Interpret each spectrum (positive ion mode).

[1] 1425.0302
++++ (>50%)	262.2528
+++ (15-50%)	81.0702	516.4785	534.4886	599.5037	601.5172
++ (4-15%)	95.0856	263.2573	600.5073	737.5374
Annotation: Small ions: 95.0856 C7H11+, 81.0702 C6H9+. Elutes at 6.3 min.

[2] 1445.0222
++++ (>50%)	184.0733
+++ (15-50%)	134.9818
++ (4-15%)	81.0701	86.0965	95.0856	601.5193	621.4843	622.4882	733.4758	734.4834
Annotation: Small ions: 95.0856 C7H11+, 86.0965 C5H12N+, 81.0701 C6H9+. Elutes at 6.4 min.

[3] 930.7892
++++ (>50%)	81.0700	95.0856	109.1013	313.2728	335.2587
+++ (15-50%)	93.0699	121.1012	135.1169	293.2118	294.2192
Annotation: Small ions: 135.1169 C10H15+, 121.1012 C9H13+, 109.1013 C8H13+, 95.0856 C7H11+, 93.0699 C7H9+, 81.0700 C6H9+. Elutes at 6.5 min.

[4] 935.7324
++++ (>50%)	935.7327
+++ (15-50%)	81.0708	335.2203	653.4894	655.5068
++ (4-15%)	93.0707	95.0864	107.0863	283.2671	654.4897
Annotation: The ion is C57H100NaO8+. A better scan would help confirm this. Elutes at 6.7 min.

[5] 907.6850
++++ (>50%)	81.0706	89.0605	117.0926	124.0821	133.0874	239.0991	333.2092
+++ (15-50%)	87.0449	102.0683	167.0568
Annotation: Small ions: 89.0605 C4H9O2+, 87.0449 C4H7O2+, 81.0706 C6H9+. Possible markers: 89.0605 (polyethylene glycol unit). Elutes at 6.8 min.

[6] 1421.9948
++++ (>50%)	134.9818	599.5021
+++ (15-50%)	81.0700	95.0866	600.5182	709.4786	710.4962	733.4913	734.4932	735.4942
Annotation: Ion formula probably C80H143O16P2+. This ion alone may not settle the call. Much of the strong signal is not assigned to this ion. Elutes at 7.0 min.

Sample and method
Sample origin: Zea mays
Mass spectrometer: Q-Exactive
Preparation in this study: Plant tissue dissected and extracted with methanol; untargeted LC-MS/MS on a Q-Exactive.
Treatment: untreated control
Extract: methanol
Material: corn plant tissue
Dataset: Corn-Bacillus Interaction V
Keywords: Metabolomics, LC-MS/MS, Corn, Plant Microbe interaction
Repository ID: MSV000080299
